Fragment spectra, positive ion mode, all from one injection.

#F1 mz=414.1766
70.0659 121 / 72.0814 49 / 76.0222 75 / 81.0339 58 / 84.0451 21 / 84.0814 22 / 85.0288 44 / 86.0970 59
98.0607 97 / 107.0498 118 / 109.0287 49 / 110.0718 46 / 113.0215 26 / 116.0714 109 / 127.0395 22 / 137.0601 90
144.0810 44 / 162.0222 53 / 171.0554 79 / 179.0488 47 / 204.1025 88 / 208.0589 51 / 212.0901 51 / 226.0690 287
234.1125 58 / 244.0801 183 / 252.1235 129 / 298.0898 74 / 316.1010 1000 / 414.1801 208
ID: Best ion formula, uncertain: C19H28NO9+. This scan alone may not settle the call. Eluted at 368 s.

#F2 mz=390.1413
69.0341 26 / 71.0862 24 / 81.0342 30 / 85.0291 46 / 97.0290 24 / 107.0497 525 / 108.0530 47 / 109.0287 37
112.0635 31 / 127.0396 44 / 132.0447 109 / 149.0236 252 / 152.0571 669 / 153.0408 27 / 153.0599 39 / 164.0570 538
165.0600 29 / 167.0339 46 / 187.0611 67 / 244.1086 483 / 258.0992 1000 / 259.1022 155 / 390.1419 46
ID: [M+H]+ of C17H19N5O6; a weak lead is O=c1[nH]c(NCc2ccc(O)cc2)nc2c1ncn2C1OC(CO)C(O)C1O or something close to it. Eluted at 370 s.
Assigned peaks: 85.0291 C4H5O2+ | 107.0497 C7H7O+ | 127.0396 C6H7O3+ | 132.0447 C8H6NO+ | 149.0236 C8H5O3+ | 152.0571 C5H6N5O+ | 167.0339 C8H7O4+ | 187.0611 C8H11O5+ | 244.1086 C13H14N3O2+ | 258.0992 C12H12N5O2+ | 390.1419 C17H20N5O6+ (precursor)
Chance of each structure for C17H19N5O6 [M+H]+: O=c1[nH]c(NCc2ccc(O)cc2)nc2c1ncn2C1OC(CO)C(O)C1O (36%) | other (64%)

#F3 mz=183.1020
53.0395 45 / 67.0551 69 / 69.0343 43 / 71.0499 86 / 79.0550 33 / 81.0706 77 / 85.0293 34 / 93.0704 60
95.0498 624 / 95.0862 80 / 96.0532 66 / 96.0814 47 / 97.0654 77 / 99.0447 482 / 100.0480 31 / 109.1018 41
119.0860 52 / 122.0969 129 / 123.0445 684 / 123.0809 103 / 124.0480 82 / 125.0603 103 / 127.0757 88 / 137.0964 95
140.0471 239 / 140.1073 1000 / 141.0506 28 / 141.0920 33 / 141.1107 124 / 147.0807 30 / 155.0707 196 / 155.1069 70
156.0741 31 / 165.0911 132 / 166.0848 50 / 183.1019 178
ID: Ion C10H15O3+, likely [M+H]+ of C10H14O3; structure open. Eluted at 370 s.
Assigned peaks: 53.0395 C4H5+ | 67.0551 C5H7+ | 69.0343 C4H5O+ | 71.0499 C4H7O+ | 81.0706 C6H9+ | 93.0704 C7H9+ (loss of C3H6O3) | 95.0498 C6H7O+ (loss of C4H8O2) | 95.0862 C7H11+ (loss of C3H4O3) | 97.0654 C6H9O+ (loss of C4H6O2) | 99.0447 C5H7O2+ (loss of C5H8O) | 109.1018 C8H13+ (loss of C2H2O3) | 119.0860 C9H11+ (loss of CH2O2 + H2O) | 123.0445 C7H7O2+ (loss of C3H8O) | 123.0809 C8H11O+ (loss of C2H4O2) | 125.0603 C7H9O2+ (loss of C3H6O) | 127.0757 C7H11O2+ (loss of C3H4O) | 137.0964 C9H13O+ (loss of CH2O2) | 140.0471 C7H8O3+• | 155.0707 C8H11O3+ (loss of C2H4) | 155.1069 C9H15O2+ (loss of CO) | 165.0911 C10H13O2+ (loss of H2O) | 183.1019 C10H15O3+ (precursor)

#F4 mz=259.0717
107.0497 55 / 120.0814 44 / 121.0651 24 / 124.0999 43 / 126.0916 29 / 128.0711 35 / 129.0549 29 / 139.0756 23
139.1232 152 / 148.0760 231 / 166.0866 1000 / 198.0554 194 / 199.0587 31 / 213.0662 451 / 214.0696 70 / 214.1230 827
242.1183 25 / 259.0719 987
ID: Mass differences fit CH2O2 to 213.0662. Small ions: 148.0760 C9H10NO+, 107.0497 C7H7O+. Eluted at 373 s.

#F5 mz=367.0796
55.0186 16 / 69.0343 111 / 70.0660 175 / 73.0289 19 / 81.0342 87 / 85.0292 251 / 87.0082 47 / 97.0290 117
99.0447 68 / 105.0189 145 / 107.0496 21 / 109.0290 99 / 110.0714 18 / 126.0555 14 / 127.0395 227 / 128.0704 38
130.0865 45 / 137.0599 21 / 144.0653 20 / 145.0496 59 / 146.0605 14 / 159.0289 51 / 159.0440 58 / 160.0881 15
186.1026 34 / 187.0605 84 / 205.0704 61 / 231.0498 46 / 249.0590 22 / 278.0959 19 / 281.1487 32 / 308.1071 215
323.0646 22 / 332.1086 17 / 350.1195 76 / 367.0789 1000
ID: Small ions: 130.0865 C6H12NO2+, 127.0395 C6H7O3+, 126.0555 C6H8NO2+, 110.0714 C5H8N3+, 109.0290 C6H5O2+, 107.0496 C7H7O+, 105.0189 C3H5O4+, 99.0447 C5H7O2+, 97.0290 C5H5O2+, 87.0082 C3H3O3+, 85.0292 C4H5O2+, 81.0342 C5H5O+, 73.0289 C3H5O2+, 69.0343 C4H5O+, 55.0186 C3H3O+. Eluted at 371 s.

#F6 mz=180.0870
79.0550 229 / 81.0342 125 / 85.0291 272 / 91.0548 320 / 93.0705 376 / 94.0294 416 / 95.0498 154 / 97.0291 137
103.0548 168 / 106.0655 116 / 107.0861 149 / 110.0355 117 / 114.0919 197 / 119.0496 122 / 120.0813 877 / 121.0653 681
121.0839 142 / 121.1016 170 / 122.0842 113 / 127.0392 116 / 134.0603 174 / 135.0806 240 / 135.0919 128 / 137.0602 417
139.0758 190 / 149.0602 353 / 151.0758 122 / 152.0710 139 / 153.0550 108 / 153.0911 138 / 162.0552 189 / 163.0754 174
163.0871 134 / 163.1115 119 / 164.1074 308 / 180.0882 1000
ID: Best ion formula, uncertain: C6H14NO5+. This ion alone may not settle the call. Much of the strong signal is not assigned to this ion. Eluted at 369 s.

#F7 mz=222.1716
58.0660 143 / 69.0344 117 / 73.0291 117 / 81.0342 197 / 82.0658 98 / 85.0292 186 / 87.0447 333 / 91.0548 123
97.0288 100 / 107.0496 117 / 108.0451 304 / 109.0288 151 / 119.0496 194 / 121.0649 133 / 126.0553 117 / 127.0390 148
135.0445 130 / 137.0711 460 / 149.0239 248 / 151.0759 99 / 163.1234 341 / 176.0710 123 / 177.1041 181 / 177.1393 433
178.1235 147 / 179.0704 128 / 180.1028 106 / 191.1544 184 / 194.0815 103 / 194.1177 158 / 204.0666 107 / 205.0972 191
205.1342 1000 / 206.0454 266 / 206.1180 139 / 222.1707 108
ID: Best ion formula, uncertain: C11H20N5+. The call may need more than this one scan. Much of the strong signal is not assigned to this ion. Eluted at 372 s.

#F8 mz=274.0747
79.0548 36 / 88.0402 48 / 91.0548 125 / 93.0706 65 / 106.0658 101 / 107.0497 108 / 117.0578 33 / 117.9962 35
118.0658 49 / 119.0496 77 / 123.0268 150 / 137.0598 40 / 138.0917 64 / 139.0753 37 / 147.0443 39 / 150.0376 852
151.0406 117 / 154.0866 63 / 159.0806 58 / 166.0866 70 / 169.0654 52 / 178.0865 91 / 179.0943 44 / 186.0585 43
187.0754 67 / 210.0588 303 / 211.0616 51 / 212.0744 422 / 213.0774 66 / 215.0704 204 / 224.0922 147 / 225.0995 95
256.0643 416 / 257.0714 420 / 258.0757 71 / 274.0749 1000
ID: Mass differences fit H2O to 256.0643, CH2O2 + H2O to 210.0588. Small ions: 159.0806 C11H11O+, 154.0866 C8H12NO2+, 138.0917 C8H12NO+, 118.0658 C8H8N+, 107.0497 C7H7O+, 106.0658 C7H8N+, 93.0706 C7H9+, 91.0548 C7H7+. Eluted at 370 s.

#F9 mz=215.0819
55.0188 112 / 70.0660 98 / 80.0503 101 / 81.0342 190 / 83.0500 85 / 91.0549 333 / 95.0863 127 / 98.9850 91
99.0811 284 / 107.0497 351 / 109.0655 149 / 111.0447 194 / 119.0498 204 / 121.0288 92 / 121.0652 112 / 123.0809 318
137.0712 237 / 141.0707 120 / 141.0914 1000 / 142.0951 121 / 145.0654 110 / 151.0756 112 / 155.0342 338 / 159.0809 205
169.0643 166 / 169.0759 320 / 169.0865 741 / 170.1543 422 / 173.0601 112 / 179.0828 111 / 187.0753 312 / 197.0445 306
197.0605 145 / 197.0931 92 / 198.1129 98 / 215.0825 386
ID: Best ion formula, uncertain: C12H11N2O2+. This scan alone may not settle the call. Eluted at 372 s.

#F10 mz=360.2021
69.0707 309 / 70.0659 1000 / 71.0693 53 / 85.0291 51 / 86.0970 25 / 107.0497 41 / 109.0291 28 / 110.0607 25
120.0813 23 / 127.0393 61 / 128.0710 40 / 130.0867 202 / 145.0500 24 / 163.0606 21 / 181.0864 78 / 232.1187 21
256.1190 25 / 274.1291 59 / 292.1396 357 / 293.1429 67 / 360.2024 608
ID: Ion C17H30NO7+, likely [M+H]+ of C17H29NO7; structure open. Eluted at 372 s.
Assigned peaks: 69.0707 C5H9+ | 70.0659 C4H8N+ | 85.0291 C4H5O2+ | 107.0497 C7H7O+ | 127.0393 C6H7O3+ | 128.0710 C6H10NO2+ | 130.0867 C6H12NO2+ | 181.0864 C10H13O3+ | 274.1291 C12H20NO6+ (loss of C5H10O) | 292.1396 C12H22NO7+ (loss of C5H8) | 360.2024 C17H30NO7+ (precursor)

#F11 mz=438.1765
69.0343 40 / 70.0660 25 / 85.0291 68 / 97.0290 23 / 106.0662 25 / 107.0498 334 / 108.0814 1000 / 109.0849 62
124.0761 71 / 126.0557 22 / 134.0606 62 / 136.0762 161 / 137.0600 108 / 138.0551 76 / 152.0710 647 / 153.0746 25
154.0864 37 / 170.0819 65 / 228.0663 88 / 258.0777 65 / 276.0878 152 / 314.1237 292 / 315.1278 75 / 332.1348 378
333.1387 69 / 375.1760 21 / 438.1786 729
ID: Best ion formula, uncertain: C21H28NO9+. Eluted at 371 s.
Assigned peaks: 85.0291 C4H5O2+ | 107.0498 C7H7O+ | 108.0814 C7H10N+ | 124.0761 C7H10NO+ | 134.0606 C8H8NO+ | 136.0762 C8H10NO+ | 137.0600 C8H9O2+ | 138.0551 C7H8NO2+ | 152.0710 C8H10NO2+ | 170.0819 C8H12NO3+ | 228.0663 C13H10NO3+ | 258.0777 C14H12NO4+ | 276.0878 C14H14NO5+ | 332.1348 C14H22NO8+ | 438.1786 C21H28NO9+ (precursor)

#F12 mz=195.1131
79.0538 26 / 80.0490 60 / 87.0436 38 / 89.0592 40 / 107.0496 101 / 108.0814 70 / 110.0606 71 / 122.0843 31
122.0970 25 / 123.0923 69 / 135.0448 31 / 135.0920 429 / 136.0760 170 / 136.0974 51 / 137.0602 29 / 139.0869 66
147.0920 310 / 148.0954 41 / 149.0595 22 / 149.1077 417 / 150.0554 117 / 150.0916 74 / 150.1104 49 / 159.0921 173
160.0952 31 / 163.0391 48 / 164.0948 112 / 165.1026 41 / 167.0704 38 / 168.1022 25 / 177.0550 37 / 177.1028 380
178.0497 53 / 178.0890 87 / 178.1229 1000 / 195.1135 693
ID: Composition C10H15N2O2+; not identified further. Eluted at 373 s.
Assigned peaks: 80.0490 C5H6N+ | 107.0496 C7H7O+ (loss of C3H8N2O) | 108.0814 C7H10N+ (loss of C3H5NO2) | 110.0606 C6H8NO+ (loss of C4H7NO) | 123.0923 C7H11N2+ (loss of C3H4O2) | 135.0920 C8H11N2+ (loss of C2H4O2) | 136.0760 C8H10NO+ (loss of C2H5NO) | 139.0869 C7H11N2O+ (loss of C3H4O) | 147.0920 C9H11N2+ (loss of CH4O2) | 149.1077 C9H13N2+ (loss of CH2O2) | 150.0554 C8H8NO2+ (loss of C2H7N) | 150.0916 C9H12NO+ (loss of CH3NO) | 159.0921 C10H11N2+ (loss of 2 H2O) | 164.0948 C9H12N2O+• | 165.1026 C9H13N2O+ (loss of CH2O) | 177.1028 C10H13N2O+ (loss of H2O) | 195.1135 C10H15N2O2+ (precursor)

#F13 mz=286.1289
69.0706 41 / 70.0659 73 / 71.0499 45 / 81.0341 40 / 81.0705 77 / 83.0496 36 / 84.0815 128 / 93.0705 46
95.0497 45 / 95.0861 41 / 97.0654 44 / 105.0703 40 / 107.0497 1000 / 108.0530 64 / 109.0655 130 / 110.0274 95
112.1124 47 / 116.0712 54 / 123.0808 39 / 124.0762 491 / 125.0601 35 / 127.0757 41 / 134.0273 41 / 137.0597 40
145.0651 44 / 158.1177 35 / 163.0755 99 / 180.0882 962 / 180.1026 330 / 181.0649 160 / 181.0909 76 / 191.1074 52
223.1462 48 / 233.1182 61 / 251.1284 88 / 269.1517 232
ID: Ion C13H20NO6+, likely [M+H]+ of C13H19NO6; structure open. Eluted at 369 s.
Assigned peaks: 69.0706 C5H9+ | 70.0659 C4H8N+ | 71.0499 C4H7O+ | 81.0705 C6H9+ | 84.0815 C5H10N+ | 93.0705 C7H9+ | 95.0497 C6H7O+ | 95.0861 C7H11+ | 97.0654 C6H9O+ | 107.0497 C7H7O+ | 109.0655 C7H9O+ | 112.1124 C7H14N+ | 116.0712 C5H10NO2+ | 124.0762 C7H10NO+ | 127.0757 C7H11O2+ | 145.0651 C10H9O+ | 163.0755 C10H11O2+ | 180.0882 C6H14NO5+ | 180.1026 C10H14NO2+ | 191.1074 C12H15O2+ (loss of CH5NO4)

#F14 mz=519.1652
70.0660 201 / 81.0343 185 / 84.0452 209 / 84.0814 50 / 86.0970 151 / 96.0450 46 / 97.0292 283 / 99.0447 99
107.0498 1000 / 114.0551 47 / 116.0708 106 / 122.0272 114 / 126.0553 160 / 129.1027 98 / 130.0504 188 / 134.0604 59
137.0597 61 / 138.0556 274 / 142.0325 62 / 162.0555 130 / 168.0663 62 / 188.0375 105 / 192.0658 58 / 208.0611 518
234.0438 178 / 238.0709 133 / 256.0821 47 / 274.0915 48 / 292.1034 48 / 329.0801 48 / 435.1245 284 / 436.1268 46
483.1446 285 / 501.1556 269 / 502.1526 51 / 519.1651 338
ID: Best ion formula, uncertain: C21H31N2O11S+. Eluted at 368 s.
Assigned peaks: 70.0660 C4H8N+ | 81.0343 C5H5O+ | 84.0452 C4H6NO+ | 84.0814 C5H10N+ | 86.0970 C5H12N+ | 96.0450 C5H6NO+ | 97.0292 C5H5O2+ | 99.0447 C5H7O2+ | 107.0498 C7H7O+ | 114.0551 C5H8NO2+ | 116.0708 C5H10NO2+ | 122.0272 C3H8NO2S+ | 126.0553 C6H8NO2+ | 129.1027 C6H13N2O+ | 130.0504 C5H8NO3+ | 134.0604 C8H8NO+ | 137.0597 C8H9O2+ | 138.0556 C7H8NO2+ | 142.0325 C6H8NOS+ | 162.0555 C9H8NO2+ | 168.0663 C8H10NO3+ | 192.0658 C10H10NO3+ | 208.0611 C10H10NO4+ | 234.0438 C8H12NO5S+ | 256.0821 C11H14NO6+ | 274.0915 C15H16NO2S+ | 292.1034 C11H18NO8+ | 435.1245 C20H23N2O7S+ (loss of CH8O4) | 483.1446 C21H27N2O9S+ (loss of 2 H2O) | 501.1556 C21H29N2O10S+ (loss of H2O) | 519.1651 C21H31N2O11S+ (precursor)

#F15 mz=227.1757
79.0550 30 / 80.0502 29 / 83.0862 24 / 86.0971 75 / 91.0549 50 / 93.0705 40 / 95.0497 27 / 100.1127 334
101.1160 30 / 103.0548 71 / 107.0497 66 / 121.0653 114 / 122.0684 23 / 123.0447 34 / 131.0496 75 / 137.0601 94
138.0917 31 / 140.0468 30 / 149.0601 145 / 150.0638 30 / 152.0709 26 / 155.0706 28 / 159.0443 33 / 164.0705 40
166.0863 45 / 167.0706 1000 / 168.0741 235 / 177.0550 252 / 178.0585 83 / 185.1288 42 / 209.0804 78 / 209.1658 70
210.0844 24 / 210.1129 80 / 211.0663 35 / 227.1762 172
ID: Composition C12H23N2O2+; not identified further. This scan alone may not settle the call. Much of the strong signal is not assigned to this ion. Eluted at 371 s.

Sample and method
Organism or sample type: Cyrtopodium glutiniferum
Acquired on: Q Exactive Plus
Preparation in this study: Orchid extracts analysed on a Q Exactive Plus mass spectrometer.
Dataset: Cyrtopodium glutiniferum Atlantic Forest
